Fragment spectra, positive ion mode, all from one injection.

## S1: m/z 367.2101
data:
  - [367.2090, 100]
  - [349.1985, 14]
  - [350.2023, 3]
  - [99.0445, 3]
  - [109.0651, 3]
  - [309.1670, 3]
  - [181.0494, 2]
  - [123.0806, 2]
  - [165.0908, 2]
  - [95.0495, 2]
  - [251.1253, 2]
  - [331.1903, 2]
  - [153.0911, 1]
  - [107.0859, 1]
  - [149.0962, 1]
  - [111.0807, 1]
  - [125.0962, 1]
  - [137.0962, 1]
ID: Tentative composition C18H32NaO6+. RT = 174 s.
Assigned peaks: 367.2090: precursor; 349.1985: C18H30NaO5+ (loss of H2O); 309.1670: C15H26NaO5+ (loss of C3H6O); 251.1253: C12H20NaO4+ (loss of C6H12O2); 181.0494: C9H9O4+ (loss of C9H23NaO2); 165.0908: C10H13O2+; 153.0911: C9H13O2+; 149.0962: C10H13O+; 137.0962: C9H13O+; 111.0807: C7H11O+; 109.0651: C7H9O+; 107.0859: C8H11+; 99.0445: C5H7O2+; 95.0495: C6H7O+

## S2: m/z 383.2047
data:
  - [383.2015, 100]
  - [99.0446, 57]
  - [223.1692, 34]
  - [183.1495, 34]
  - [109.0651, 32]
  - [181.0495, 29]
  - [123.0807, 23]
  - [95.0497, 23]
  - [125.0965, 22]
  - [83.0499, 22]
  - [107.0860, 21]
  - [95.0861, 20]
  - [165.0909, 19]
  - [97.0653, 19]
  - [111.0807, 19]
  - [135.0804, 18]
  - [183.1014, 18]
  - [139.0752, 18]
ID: Fragments with one fitting formula: 111.0807 C7H11O+, 109.0651 C7H9O+, 107.0860 C8H11+, 99.0446 C5H7O2+, 97.0653 C6H9O+, 95.0861 C7H11+, 95.0497 C6H7O+. RT = 175 s

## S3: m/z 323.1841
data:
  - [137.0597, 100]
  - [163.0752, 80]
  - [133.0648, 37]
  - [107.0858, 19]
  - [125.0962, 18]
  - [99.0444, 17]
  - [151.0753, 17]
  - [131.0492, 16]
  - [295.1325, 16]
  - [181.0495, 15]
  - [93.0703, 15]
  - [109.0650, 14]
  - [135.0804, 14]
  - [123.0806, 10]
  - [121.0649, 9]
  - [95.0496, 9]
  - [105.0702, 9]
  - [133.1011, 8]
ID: Likely formula C18H26O5 ([M+H]+, ion C18H27O5+). RT = 178 s.
Assigned peaks: 181.0495: C9H9O4+ (loss of C9H18O); 163.0752: C10H11O2+ (loss of C8H16O3); 151.0753: C9H11O2+ (loss of C9H16O3); 137.0597: C8H9O2+ (loss of C10H18O3); 133.1011: C10H13+ (loss of C8H14O5); 133.0648: C9H9O+ (loss of C9H18O4); 131.0492: C9H7O+ (loss of C9H20O4); 121.0649: C8H9O+; 109.0650: C7H9O+; 107.0858: C8H11+; 105.0702: C8H9+; 99.0444: C5H7O2+; 95.0496: C6H7O+; 93.0703: C7H9+

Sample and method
Listed for the study as a whole: Homo sapiens, environmental samples
MS platform: Orbitrap (Q-Exactive)
Preparation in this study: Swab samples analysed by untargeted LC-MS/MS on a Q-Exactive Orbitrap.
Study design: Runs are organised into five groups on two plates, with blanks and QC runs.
Material: swab
